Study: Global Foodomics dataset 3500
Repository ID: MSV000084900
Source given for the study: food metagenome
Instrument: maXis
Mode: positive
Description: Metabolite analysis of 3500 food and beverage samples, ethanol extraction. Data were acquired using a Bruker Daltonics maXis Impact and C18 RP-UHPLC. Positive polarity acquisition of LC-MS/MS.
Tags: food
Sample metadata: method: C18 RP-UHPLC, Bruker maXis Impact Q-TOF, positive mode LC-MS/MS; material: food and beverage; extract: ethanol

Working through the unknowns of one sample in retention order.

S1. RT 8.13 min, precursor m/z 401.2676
119.085  8
123.116  6
131.088  12
133.101  12 <C10H13+>
135.115  8
143.082  6
145.101  13 <C11H13+>
147.118  12 <C11H15+>
159.077  6
159.116  9 <C12H15+>
161.131  9
171.117  8 <C13H15+>
173.133  7 <C13H17+>
185.133  9 <C14H17+>
187.111  8
201.164  7 <C15H21+>
227.180  8 <C17H23+>
269.227  9 <C20H29+>
293.226  10 <C22H29+>
311.238  19 <C22H31O+>
399.311  40
401.268  100 <C23H38NaO4+ precursor>
-> Best ion formula, uncertain: C23H38NaO4+.

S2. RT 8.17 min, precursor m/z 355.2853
81.070  19 <C6H9+>
93.070  5 <C7H9+>
95.086  28 <C7H11+>
107.087  8 <C8H11+>
109.103  25
119.086  10 <C9H11+>
121.101  11 <C9H13+>
123.117  9 <C9H15+>
133.102  13 <C10H13+>
135.118  13 <C10H15+>
137.132  7 <C10H17+>
147.117  8 <C11H15+>
149.133  8 <C11H17+>
151.151  7
161.134  10 <C12H17+>
163.150  5
175.147  7
245.227  14 <C18H29+>
263.236  25
297.279  7 <C19H37O2+>
337.276  6 <C21H37O3+>
355.283  100 <C21H39O4+ precursor>
-> C21H39O4+; most likely C21H38O4 as [M+H]+. No structure assigned.

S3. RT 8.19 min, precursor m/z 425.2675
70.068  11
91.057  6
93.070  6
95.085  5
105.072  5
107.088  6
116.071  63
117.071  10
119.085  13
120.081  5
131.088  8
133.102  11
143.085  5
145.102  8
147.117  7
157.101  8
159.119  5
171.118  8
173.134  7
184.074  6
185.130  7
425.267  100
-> Best ion formula, uncertain: C25H38NaO4+.

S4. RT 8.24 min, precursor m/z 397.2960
91.057  5
93.071  8
95.087  5
107.086  6 <C8H11+>
109.099  4
123.081  5 <C8H11O+>
137.096  5 <C9H13O+>
137.137  4
139.113  4
149.128  4
151.112  17 <C10H15O+>
179.145  6
184.075  3
303.186  4
305.247  100 <C20H33O2+>
306.252  20
307.253  4
337.204  7
369.214  16
397.296  23 <C23H41O5+ precursor>
-> C23H41O5+; most likely C23H40O5 as [M+H]+. No structure assigned. Likely class: Fatty Acyls. This scan alone may not settle the call.
Ranked candidates for C23H40O5 [M+H]+: CCCCCc1oc(CCCCCCCCC(=O)OCC(O)CO)c(C)c1C (in silico), p=0.12; CCCCCc1oc(CCCCCCCCC(=O)OC(CO)CO)c(C)c1C (in silico), p=0.06; something else, p=0.82

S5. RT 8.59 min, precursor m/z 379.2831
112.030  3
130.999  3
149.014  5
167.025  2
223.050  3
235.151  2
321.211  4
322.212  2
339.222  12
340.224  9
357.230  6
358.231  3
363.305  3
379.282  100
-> Composition C21H40NaO4+; not identified further. Another ion of the same compound would help confirm this.

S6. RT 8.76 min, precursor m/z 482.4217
85.030  39 <C4H5O2+>
144.101  8
184.076  4
269.177  4
321.319  4
423.339  5
482.422  100 <C29H56NO4+ precursor>
-> Composition C29H56NO4+; not identified further. Likely class: Fatty Acyls. This scan alone may not settle the call.

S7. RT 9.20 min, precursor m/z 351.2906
93.071  3 <C7H9+>
95.086  5 <C7H11+>
107.086  8 <C8H11+>
109.065  3 <C7H9O+>
109.102  6 <C8H13+>
111.080  3 <C7H11O+>
119.086  3 <C9H11+>
121.101  5 <C9H13+>
123.081  5 <C8H11O+>
123.117  3 <C9H15+>
135.117  4 <C10H15+>
149.133  5 <C11H17+>
163.148  6 <C12H19+>
167.143  11 <C11H19O+>
179.143  7 <C12H19O+>
263.202  4 <C17H27O2+>
277.216  4 <C18H29O2+>
281.212  3 <C17H29O3+>
305.285  7 <C21H37O+>
333.280  31 <C22H37O2+>
334.284  8
351.290  100 <C22H39O3+ precursor>
-> [M+H]+ of C22H38O3; a weak lead is 3,4-Dimethyl-5-pentyl-2-furanundecanoic acid, CCCCCc1oc(CCCCCCCCCCC(=O)O)c(C)c1C or something close to it.
Ranked candidates for C22H38O3 [M+H]+: 3,4-Dimethyl-5-pentyl-2-furanundecanoic acid, CCCCCc1oc(CCCCCCCCCCC(=O)O)c(C)c1C, p=0.41; 11-(5-hexyl-4-methylfuran-2-yl)undecanoic acid, CCCCCCc1oc(CCCCCCCCCCC(=O)O)cc1C, p=0.04; something else, p=0.55

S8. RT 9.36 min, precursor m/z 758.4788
93.071  5 <C7H9+>
119.087  10
133.102  5 <C10H13+>
159.117  4 <C12H15+>
161.131  6
184.074  56
185.075  4
201.166  5
313.276  8 <C19H37O3+>
314.282  4
328.263  6
333.243  16 <C21H33O3+>
334.246  6
359.258  8 <C23H35O3+>
617.458  100 <C41H61O4+>
618.459  47
619.469  11
621.491  6 <C41H65O4+>
755.456  9
755.501  18
756.506  11
758.468  24
-> Best ion formula, uncertain: C43H69NO8P+. Likely class: Glycerophospholipids.

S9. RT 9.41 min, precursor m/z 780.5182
117.069  3
119.087  3
129.071  3
133.101  3
145.100  3
157.102  3
171.117  3
173.134  3
184.074  42
199.149  4
239.236  3
267.211  2
282.280  3
313.276  10 <C19H37O3+>
314.280  3
352.266  3
365.251  4
621.489  100
622.492  46
623.497  11
762.506  4 <C43H73NO8P+>
764.525  4
-> Likely the lipid PE 38:6;O (C43H74NO9P, [M+H]+).

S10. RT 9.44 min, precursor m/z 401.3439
95.085  5 <C7H11+>
107.087  4
123.117  5 <C9H15+>
133.100  4
135.117  7 <C10H15+>
145.102  7 <C11H13+>
147.119  6
149.133  4 <C11H17+>
159.118  12 <C12H15+>
161.100  4
173.135  4
175.112  11 <C12H15O+>
199.149  4 <C15H19+>
229.159  4 <C16H21O+>
253.194  6
271.204  4
365.319  12
366.326  4
383.332  24 <C27H43O+>
384.343  10
399.319  4
401.343  100 <C27H45O2+ precursor>
-> [M+H]+ of C27H44O2; probably 7-Oxocholesterol, CC(C)CCCC(C)C1CCC2C3C(=O)C=C4CC(O)CCC4(C)C3CCC12C or a near isomer. Likely class: Steroids and steroid derivatives. This scan alone may not settle the call.
Ranked candidates for C27H44O2 [M+H]+: 7-Oxocholesterol, CC(C)CCCC(C)C1CCC2C3C(=O)C=C4CC(O)CCC4(C)C3CCC12C, p=0.43; CC(C)CCCC(C)C1CCC2C3C(=O)C=C4CCCC(O)C4(C)C3CCC12C, p=0.05; alfacalcidol, C=C1C(=CC=C2CCCC3(C)C2CCC3C(C)CCCC(C)C)CC(O)CC1O, p=0.04; something else, p=0.48

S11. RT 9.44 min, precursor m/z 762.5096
121.099  8
129.071  7 <C10H9+>
147.082  7
147.120  6
157.102  13 <C12H13+>
173.134  7 <C13H17+>
183.115  9 <C7H20O3P+>
184.074  100
185.076  15
313.270  14
357.244  7 <C23H33O3+>
383.224  6 <C24H31O4+>
385.275  13 <C25H37O3+>
401.229  7 <C31H29+>
621.490  68 <C41H65O4+>
622.488  37
623.497  15
758.492  7
759.484  53
760.492  20
760.586  8
762.498  17
-> Best ion formula, uncertain: C43H73NO8P+. Likely class: Glycerophospholipids.

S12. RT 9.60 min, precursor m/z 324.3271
72.047  2
306.315  22 <C21H40N+>
307.320  4
322.310  3
324.327  100 <C21H42NO+ precursor>
-> C21H42NO+; most likely C21H41NO as [M+H]+. No structure assigned.

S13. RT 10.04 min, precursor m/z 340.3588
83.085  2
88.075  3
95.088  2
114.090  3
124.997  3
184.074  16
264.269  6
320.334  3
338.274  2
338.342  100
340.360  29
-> Composition C22H46NO+; not identified further. This scan alone may not settle the call.

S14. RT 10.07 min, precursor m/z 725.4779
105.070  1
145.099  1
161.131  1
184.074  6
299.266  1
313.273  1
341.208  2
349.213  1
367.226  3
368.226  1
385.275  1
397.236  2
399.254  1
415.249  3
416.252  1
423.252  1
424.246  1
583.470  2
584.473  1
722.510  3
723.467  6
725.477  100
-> Low-mass fragments fit 105.070 C8H9+.

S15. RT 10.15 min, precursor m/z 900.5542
86.097  5 <C5H12N+>
146.982  36 <C2H5NaO4P+>
164.992  2
184.074  4
513.240  7
514.243  2
550.330  4
572.310  2
695.505  12
696.508  5
717.487  100
718.491  55
719.495  13
720.499  2
841.479  68 <C49H71NaO8P+>
842.483  38
843.488  11
900.553  97 <C52H80NNaO8P+ precursor>
-> Likely the lipid PC 44:12 (C52H80NO8P, [M+Na]+).

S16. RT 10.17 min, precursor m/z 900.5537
86.097  6 <C5H12N+>
146.982  34 <C2H5NaO4P+>
184.074  25
185.077  5
513.239  7 <C27H39NaO6P+>
550.328  4
695.504  12
696.508  6
717.487  100
718.490  52
719.495  14
720.499  2
841.479  66 <C49H71NaO8P+>
842.483  35
843.488  9
896.609  3
900.553  90 <C52H80NNaO8P+ precursor>
-> Likely the lipid PC 44:12 (C52H80NO8P, [M+Na]+).

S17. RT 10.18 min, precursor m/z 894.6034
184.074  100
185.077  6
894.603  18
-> Best ion formula, uncertain: C53H85NO8P+. Another ion of the same compound would help confirm this.

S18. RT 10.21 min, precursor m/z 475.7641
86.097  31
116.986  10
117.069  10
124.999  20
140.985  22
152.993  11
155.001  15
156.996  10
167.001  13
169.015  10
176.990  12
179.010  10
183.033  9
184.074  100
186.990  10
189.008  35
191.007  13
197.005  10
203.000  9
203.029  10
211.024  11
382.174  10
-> No confident match or formula.

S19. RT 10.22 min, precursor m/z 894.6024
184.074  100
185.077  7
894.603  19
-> Best ion formula, uncertain: C53H85NO8P+.

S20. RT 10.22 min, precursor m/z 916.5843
86.097  6 <C5H12N+>
131.086  2
146.982  5 <C2H5NaO4P+>
184.074  6
399.291  8 <C26H39O3+>
400.296  2
733.519  100
734.522  52
735.525  14
736.528  2
857.511  94 <C50H75NaO8P+>
858.515  52
859.518  14
860.520  2
916.585  99 <C53H84NNaO8P+ precursor>
-> C53H84NNaO8P+; most likely C53H84NO8P as [M+Na]+. No structure assigned. Likely class: Glycerophospholipids.

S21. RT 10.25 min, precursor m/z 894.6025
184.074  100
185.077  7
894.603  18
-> Best ion formula, uncertain: C53H85NO8P+.

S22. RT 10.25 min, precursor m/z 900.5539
146.982  2
184.074  100
185.077  24
186.078  11
717.487  6
718.490  3
841.479  4 <C49H71NaO8P+>
842.484  2
896.608  12
897.609  7
900.553  6 <C52H80NNaO8P+ precursor>
-> Best ion formula, uncertain: C52H80NNaO8P+. Likely class: Glycerophospholipids.
